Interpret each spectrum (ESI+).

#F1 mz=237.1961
55.9348	6
72.0810	6	C4H10N+
84.9598	3
114.0913	11	C6H12NO+
120.0806	2	C8H10N+
121.0646	4	C8H9O+
124.1120	13	C8H14N+
169.9328	3
178.1590	9	C12H20N+ loss of C2H5NO
183.9119	6
195.1491	3	C11H19N2O+ loss of C3H6
201.9226	5
203.9383	3
209.0330	2
209.1648	4	C12H21N2O+ loss of C2H4
213.9225	20
231.9331	3
237.1960	100	C14H25N2O+ precursor
Call: Ion formula probably C14H25N2O+. The call may need more than this one scan. Estimated probability 0.58. It comes off at 2.0 min.

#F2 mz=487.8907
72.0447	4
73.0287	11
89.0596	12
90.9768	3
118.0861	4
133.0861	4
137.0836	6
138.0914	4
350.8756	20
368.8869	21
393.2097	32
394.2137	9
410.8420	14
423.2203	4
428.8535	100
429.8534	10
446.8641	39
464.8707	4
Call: Likely inorganic or metal-containing ion. A better scan would help confirm this. Estimated probability 0.76. It comes off at 2.0 min.

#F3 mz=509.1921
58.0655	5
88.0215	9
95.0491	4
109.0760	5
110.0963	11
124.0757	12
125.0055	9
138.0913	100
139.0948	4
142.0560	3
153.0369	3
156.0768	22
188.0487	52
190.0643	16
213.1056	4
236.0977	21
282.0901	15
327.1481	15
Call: Low-mass fragments fit 156.0768 C6H10N3O2+, 138.0913 C8H12NO+, 124.0757 C7H10NO+, 110.0963 C7H12N+. It comes off at 2.0 min.

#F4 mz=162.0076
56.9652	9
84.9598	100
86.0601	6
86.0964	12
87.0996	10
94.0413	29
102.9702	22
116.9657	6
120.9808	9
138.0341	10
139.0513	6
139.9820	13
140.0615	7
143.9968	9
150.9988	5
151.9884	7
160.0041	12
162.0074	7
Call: Likely metal adduct ion. Estimated probability 0.64. It comes off at 2.0 min.

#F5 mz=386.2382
87.0441	26	C4H7O2+
89.0597	63	C4H9O2+
103.0389	100	C4H7O3+
111.0917	16
124.0757	19	C7H10NO+
125.0055	47
131.0703	14	C6H11O3+
133.0858	55
138.0914	19	C8H12NO+
143.0638	29
147.0651	16	C6H11O4+
170.0633	19
200.0977	26
246.0905	36
251.1211	53
252.1241	18
340.1327	15
341.1801	42	C14H29O9+ loss of C2H7N
Call: Ion formula probably C16H36NO9+. Estimated probability 0.59. It comes off at 2.0 min.

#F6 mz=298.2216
59.0495	15	C3H7O+
87.0441	74	C4H7O2+
89.0597	73	C4H9O2+
103.0752	25	C5H11O2+
124.0759	9
125.0056	16
131.0705	8	C6H11O3+
133.0859	45
138.0916	9
147.1014	11	C7H15O3+
158.0746	16
160.0539	18
177.1130	9
195.1227	100	C8H19O5+
219.1227	8
234.9510	15
253.1644	39	C11H25O6+ loss of C2H7N
257.0696	7
Call: Ion formula probably C13H32NO6+. Estimated probability 0.61. It comes off at 2.0 min.

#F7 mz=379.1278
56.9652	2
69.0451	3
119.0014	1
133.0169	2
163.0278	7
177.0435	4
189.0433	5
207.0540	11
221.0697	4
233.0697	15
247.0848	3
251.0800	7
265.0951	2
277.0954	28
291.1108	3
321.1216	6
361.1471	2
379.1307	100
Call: Likely metal adduct ion. Estimated probability 0.53. It comes off at 2.1 min.

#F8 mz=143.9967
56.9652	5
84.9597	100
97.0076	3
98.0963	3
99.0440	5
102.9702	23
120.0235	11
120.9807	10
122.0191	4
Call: Likely inorganic or metal-containing ion. Estimated probability 0.80. It comes off at 2.1 min.

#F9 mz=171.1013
55.0547	17	C4H7+
56.9652	11
69.0702	22	C5H9+
77.0222	14
83.0856	28	C6H11+ loss of C3H4O3
84.9598	23
88.9526	45
93.0699	29	C7H9+ loss of C2H6O3
94.0413	61	C6H6O+•
97.0648	23	C6H9O+ loss of C3H6O2
107.0855	24	C8H11+ loss of CH2O2 + H2O
111.0804	100	C7H11O+ loss of C2H4O2
125.0961	57	C8H13O+ loss of CH2O2
126.0913	14
148.9769	15
153.0910	15	C9H13O2+ loss of H2O
157.0794	16
160.0041	11
Call: C9H15O3+; most likely C9H14O3 as [M+H]+. No structure assigned. Estimated probability 0.75. It comes off at 2.1 min.

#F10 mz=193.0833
56.9652	4
59.0495	33	C3H7O+
68.0498	5
84.9596	5
85.0648	8	C5H9O+
94.0413	100	C6H6O+•
95.0444	6
95.0492	5	C6H7O+ loss of C3H7NaO2
96.0569	4
111.0916	9
119.0564	81
125.0054	7
126.0135	9
126.0913	19
139.0991	6
140.0616	4
143.0637	9
193.0833	49	C9H14NaO3+ precursor
Call: C9H14NaO3+; most likely C9H14O3 as [M+Na]+. No structure assigned. Another ion of the same compound would help confirm this. Estimated probability 0.73. It comes off at 2.1 min.

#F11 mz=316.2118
62.0604	5	C2H8NO+
81.0699	6	C6H9+
84.0808	3
98.0838	7
102.0371	4
102.0913	100	C5H12NO+
103.0944	2
115.0389	4
123.1167	21	C9H15+
124.0757	6	C7H10NO+
125.0054	5
128.1069	3
130.0559	9
144.0768	3
176.0487	21
177.0525	3
224.0976	2
316.2112	38	C16H30NO5+ precursor
Call: C16H30NO5+; most likely C16H29NO5 as [M+H]+. No structure assigned. Estimated probability 0.87. It comes off at 2.1 min.
Chance of each structure for C16H29NO5 [M+H]+: COC(=O)CCC(=O)OCCN1C(C)(C)CC(O)CC1(C)C: 0.11; CC1(C)CC(OC(=O)CCCC(=O)O)CC(C)(C)N1CCO (in silico): 0.03; COC(=O)CCC(=O)OC1CC(C)(C)N(CCO)C(C)(C)C1 (in silico): 0.03; none of these: 0.83

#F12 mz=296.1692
86.0965	11
87.0441	42	C4H7O2+
89.0597	60	C4H9O2+
103.0389	100	C4H7O3+
131.0703	30	C6H11O3+
133.0859	21
147.0652	11	C6H11O4+
175.0966	14	C8H15O4+
177.1124	14	C8H17O4+
191.0915	9	C8H15O5+
211.1440	10
227.0590	24
232.9280	28
236.1758	11
250.9386	16
251.1487	9	C11H23O6+ loss of CH3NO
269.1593	10	C11H25O7+ loss of HCN
279.1436	22	C12H23O7+ loss of NH3
Call: Tentatively 1,4,7,10,13,16-hexaoxacyclooctadecan-2-one, O=C1COCCOCCOCCOCCOCCO1 (C12H22O7, [M+NH4]+). Estimated probability 0.62. It comes off at 2.1 min.
Chance of each structure for C12H22O7 [M+NH4]+: 1,4,7,10,13,16-hexaoxacyclooctadecan-2-one, O=C1COCCOCCOCCOCCOCCO1: 0.62; none of these: 0.38

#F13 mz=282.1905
87.0441	4
89.0597	100	C4H9O2+
107.0703	2
133.0859	35
177.1122	21	C8H17O4+
282.1906	26	C12H28NO6+ precursor
Call: [M+NH4]+ of C12H24O6, probably 18-Crown-6, C1COCCOCCOCCOCCOCCO1. Likely class: Organooxygen compounds. Estimated probability 0.79. It comes off at 2.1 min.
Chance of each structure for C12H24O6 [M+NH4]+: 18-Crown-6, C1COCCOCCOCCOCCOCCO1: 0.79; none of these: 0.21

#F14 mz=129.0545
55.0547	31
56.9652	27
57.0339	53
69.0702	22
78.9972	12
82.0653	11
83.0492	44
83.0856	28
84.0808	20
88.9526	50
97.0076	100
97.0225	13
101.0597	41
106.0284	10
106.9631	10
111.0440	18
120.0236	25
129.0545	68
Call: Mass differences fit H2O to 111.0440, CO to 101.0597, CH2O2 to 83.0492, C2H2O3 to 55.0547. Low-mass fragments fit 111.0440 C6H7O2+, 101.0597 C5H9O2+, 83.0492 C5H7O+, 69.0702 C5H9+, 57.0339 C3H5O+, 55.0547 C4H7+. It comes off at 2.1 min.

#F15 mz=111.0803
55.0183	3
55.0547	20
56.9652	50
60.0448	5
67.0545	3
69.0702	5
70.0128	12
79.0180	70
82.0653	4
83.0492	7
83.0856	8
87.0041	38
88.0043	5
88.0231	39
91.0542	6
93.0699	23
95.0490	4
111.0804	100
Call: C7H11O+; most likely C7H10O as [M+H]+. No structure assigned. Some main peaks are unassigned, so the spectrum may be mixed. It comes off at 2.2 min.

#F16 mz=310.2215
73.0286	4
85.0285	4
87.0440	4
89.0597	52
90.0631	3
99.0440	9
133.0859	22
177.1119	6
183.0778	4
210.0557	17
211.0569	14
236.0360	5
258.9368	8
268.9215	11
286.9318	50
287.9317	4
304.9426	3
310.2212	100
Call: Ion formula probably C14H32NO6+. A better scan would help confirm this. It comes off at 2.2 min.

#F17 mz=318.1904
55.0546	4	C4H7+
60.0812	27	C3H10N+
83.0856	22	C6H11+
84.0809	8	C5H10N+
85.0285	78	C4H5O2+
102.0913	5	C5H12NO+
111.0804	21	C7H11O+
121.0646	6	C8H9O+
129.0907	5	C7H13O2+
139.0753	14	C8H11O2+
144.1022	7	C7H14NO2+
157.0860	45	C8H13O3+
159.1125	4
175.0965	71	C8H15O4+
178.0444	4
259.1173	26	C12H19O6+ loss of C3H9N
294.9183	6
318.1903	100	C15H28NO6+ precursor
Call: Tentatively the lipid CAR 8:1;O2 (C15H27NO6, [M+H]+). Estimated probability 0.67. It comes off at 2.2 min.

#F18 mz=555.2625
89.0597	1
393.2096	27	C16H34NaO9+
394.2138	2
555.2626	100	C22H44NaO14+ precursor
Call: C22H44NaO14+; most likely C22H44O14 as [M+Na]+. No structure assigned. Estimated probability 0.78. It comes off at 2.2 min.
Chance of each structure for C22H44O14 [M+Na]+: OCCOCCOCCOCCOCCOCCOCCOCCOC1OC(CO)C(O)C(O)C1O (in silico): 0.18; none of these: 0.82

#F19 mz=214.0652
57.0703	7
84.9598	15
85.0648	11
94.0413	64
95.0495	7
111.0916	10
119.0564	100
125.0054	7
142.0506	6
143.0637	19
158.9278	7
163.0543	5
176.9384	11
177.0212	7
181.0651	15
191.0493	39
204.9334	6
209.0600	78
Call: Probably not a sample metabolite as such: calcium adduct ion, CaC10H12N3+. A better scan would help confirm this. Estimated probability 0.69. It comes off at 2.3 min.

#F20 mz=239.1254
84.9597	6
89.0597	55	C4H9O2+
123.0416	28	C5H8NaO2+
133.0859	20
163.0730	14	C8H12NaO2+ loss of C3H8O2
177.0228	3
181.0835	100	C8H14NaO3+ loss of C3H6O
182.0869	4
198.0006	3
203.1039	3
203.9761	4
213.9808	4
221.1149	34	C11H18NaO3+ loss of H2O
239.1252	80	C11H20NaO4+ precursor
Call: C11H20NaO4+; most likely C11H20O4 as [M+Na]+. No structure assigned. Estimated probability 0.75. It comes off at 2.3 min.

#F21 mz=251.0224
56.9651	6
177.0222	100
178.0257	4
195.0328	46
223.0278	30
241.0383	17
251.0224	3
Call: Probably not a sample metabolite as such: calcium adduct ion, CaC10H11O5+. Estimated probability 0.95. It comes off at 2.3 min.

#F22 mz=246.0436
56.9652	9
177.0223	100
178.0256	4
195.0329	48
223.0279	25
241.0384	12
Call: Probably not a sample metabolite as such: calcium adduct ion, CaC11H12NO3+. Estimated probability 0.63. It comes off at 2.3 min.

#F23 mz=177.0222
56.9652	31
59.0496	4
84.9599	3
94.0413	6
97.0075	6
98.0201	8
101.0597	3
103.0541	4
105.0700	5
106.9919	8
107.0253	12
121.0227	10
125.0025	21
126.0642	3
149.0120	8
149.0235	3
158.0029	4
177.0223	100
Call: Probably not a sample metabolite as such: calcium adduct ion, CaC8H9O2+. Estimated probability 0.59. It comes off at 2.3 min.

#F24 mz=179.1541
70.0654	26	C4H8N+
72.0810	3
84.9598	2
110.0964	14	C7H12N+ loss of C4H7N
147.1043	2
156.9744	4
162.1278	100	C11H16N+ loss of NH3
163.1312	7
174.9849	42
179.1542	27	C11H19N2+ precursor
Call: C11H19N2+; most likely C11H18N2 as [M+H]+. No structure assigned. Estimated probability 0.74. It comes off at 2.3 min.

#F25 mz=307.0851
65.0389	3	C5H5+
93.0335	5	C6H5O+
107.0855	6	C8H11+
108.0443	3	C6H6NO+
120.0443	8	C7H6NO+ (piece *c1ccc(NC=O)cc1)
122.0711	3	C6H8N3+ (piece *Nc1nc(C)cc(C)n1)
123.0791	12	C6H9N3+•
124.0869	34	C6H10N3+ (piece *Nc1nc(C)cc(C)n1)
136.0392	10	C7H6NO2+
138.0549	5	C7H8NO2+
148.0505	9	C7H6N3O+
149.0960	3	C10H13O+
184.0062	22	C7H6NO3S+ (piece *S(=O)(=O)c1ccc(NC=O)cc1)
204.0437	39	C6H10N3O3S+
241.1083	14	C13H13N4O+ loss of H2O2S
278.0333	5
279.0292	6
307.0852	100	C13H15N4O3S+ precursor
Call: [M+H]+ of C13H14N4O3S, probably Cc1cc(C)nc(NS(=O)(=O)c2ccc(NC=O)cc2)n1. Likely class: Benzene and substituted derivatives. Estimated probability 0.72. It comes off at 2.3 min.
Chance of each structure for C13H14N4O3S [M+H]+: Cc1cc(C)nc(NS(=O)(=O)c2ccc(NC=O)cc2)n1: 0.72; none of these: 0.28

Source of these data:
Sample origin: Homo sapiens
Instrument: Q Exactive
Study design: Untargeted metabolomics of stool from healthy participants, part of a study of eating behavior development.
Extract: ethanol-water (9:1)
Method: C18 RP-UHPLC, Q Exactive, positive mode
Clinical group: healthy
Material: stool
Study: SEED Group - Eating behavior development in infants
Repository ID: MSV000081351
